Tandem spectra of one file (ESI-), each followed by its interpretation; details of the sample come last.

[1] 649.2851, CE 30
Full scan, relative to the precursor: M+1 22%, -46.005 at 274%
161.0230,"24"
179.0339,"8" <C9H7O4->
605.2941,"100" <C32H45O11->
Which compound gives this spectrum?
Ion formula C33H45O13-; adduct and structure open. tR 4.9 min.

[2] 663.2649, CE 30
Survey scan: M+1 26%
161.0246,"47" <C9H5O3->
179.0350,"17" <C9H7O4->
619.2783,"100" <C32H43O12->
What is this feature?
Ion C33H43O14-, likely [M-H]- of C33H44O14; structure open. tR 4.6 min.

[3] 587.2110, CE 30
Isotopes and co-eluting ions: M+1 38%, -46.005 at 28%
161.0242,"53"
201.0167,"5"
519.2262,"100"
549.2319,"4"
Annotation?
Ion formula probably C28H36NaO12-. This ion alone may not settle the call. tR 4.7 min.

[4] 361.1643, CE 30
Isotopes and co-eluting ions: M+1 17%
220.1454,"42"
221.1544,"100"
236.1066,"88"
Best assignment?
Ion formula probably C18H26NaO6-. This ion alone may not settle the call. tR 4.9 min.

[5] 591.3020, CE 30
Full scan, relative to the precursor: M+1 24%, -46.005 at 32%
161.0241,"41" <C9H5O3->
197.1185,"69" <C11H17O3->
211.1351,"23"
225.1485,"10" <C13H21O3->
253.0929,"39" <C9H17O8->
291.1940,"37"
309.2082,"100" <C18H29O4->
Annotation?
Ion formula probably C28H47O13-. tR 4.8 min.

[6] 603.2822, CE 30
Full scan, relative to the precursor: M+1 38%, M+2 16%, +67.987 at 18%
135.0463,"7"
161.0242,"90" <C9H5O3->
179.0346,"14" <C9H7O4->
603.2822,"100" <C32H43O11- (precursor)>
What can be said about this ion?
Ion formula probably C32H43O11-. tR 4.7 min.

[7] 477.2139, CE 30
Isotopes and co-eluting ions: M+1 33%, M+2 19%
161.0240,"100" <C9H5O3->
179.0347,"13" <C9H7O4->
477.2119,"28" <C25H33O9- (precursor)>
Which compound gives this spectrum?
Ion C25H33O9-, likely [M-H]- of C25H34O9; structure open. tR 4.7 min.

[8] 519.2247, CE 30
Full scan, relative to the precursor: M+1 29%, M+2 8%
133.0291,"7" <C8H5O2->
135.0449,"6" <C8H7O2->
161.0241,"100" <C9H5O3->
179.0348,"13" <C9H7O4->
519.2230,"18" <C27H35O10- (precursor)>
Best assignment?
Ion formula probably C27H35O10-. tR 4.8 min.

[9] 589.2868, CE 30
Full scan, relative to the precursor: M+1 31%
162.0304,"35"
289.1812,"100" <C18H25O3->
307.1900,"77" <C18H27O4->
What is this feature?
Ion formula probably C28H45O13-. A better scan would help confirm this. tR 4.8 min.

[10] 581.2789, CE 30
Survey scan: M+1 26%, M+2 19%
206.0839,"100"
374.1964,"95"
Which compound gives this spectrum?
Ion formula probably C30H43O11-. The selected precursor is its M+2 isotope peak. tR 4.8 min.

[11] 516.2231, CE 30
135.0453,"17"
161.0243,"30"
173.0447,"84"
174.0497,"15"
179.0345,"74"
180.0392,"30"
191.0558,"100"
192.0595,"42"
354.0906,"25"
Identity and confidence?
Likely multiply charged ion. This ion alone may not settle the call. The spectrum may be mixed. tR 4.8 min.

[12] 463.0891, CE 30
300.0266,"100" <C15H8O7-•>
301.0346,"50" <C15H9O7->
381.2514,"8"
Which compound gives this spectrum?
Likely Hyperoside, O=c1c(OC2OC(CO)C(O)C(O)C2O)c(-c2ccc(O)c(O)c2)oc2cc(O)cc(O)c12 or a close isomer (C21H20O12, [M-H]-). tR 4.8 min.
Structure candidates for C21H20O12 [M-H]-, most likely first: Hyperoside, O=c1c(OC2OC(CO)C(O)C(O)C2O)c(-c2ccc(O)c(O)c2)oc2cc(O)cc(O)c12: 0.28; Isoquercitroside, O=c1c(OC2OC(C(O)CO)C(O)C2O)c(-c2ccc(O)c(O)c2)oc2cc(O)cc(O)c12: 0.09; not listed: 0.63

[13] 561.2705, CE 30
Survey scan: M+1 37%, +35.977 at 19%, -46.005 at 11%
161.0241,"100" <C9H5O3->
179.0327,"21"
561.2704,"73" <C30H41O10- (precursor)>
What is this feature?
Ion formula C30H41O10-; adduct and structure open. tR 4.8 min.

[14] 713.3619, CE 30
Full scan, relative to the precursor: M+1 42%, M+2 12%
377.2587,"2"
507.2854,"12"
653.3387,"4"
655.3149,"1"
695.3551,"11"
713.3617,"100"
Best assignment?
Ion formula probably C32H57O17-. A better scan would help confirm this. tR 4.7 min.

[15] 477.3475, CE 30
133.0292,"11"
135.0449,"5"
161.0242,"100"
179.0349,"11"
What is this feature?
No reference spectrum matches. Candidate ion formulas, none certain: C24H50N2O5P- 0.08. The spectrum may be mixed. tR 4.8 min.

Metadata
Sample origin: Ipomoea batatas
Instrument: Shimadzu LCMS-9030
Study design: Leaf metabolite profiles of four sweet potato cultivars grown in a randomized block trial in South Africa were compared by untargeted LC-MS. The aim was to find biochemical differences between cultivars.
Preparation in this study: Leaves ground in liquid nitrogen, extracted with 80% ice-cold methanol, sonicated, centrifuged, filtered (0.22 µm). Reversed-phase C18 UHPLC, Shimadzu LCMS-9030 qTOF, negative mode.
Sample metadata: strain: Blesbok; material: leaves; method: reversed-phase C18, negative mode, Shimadzu LCMS-9030 qTOF; extract: 80% methanol
Data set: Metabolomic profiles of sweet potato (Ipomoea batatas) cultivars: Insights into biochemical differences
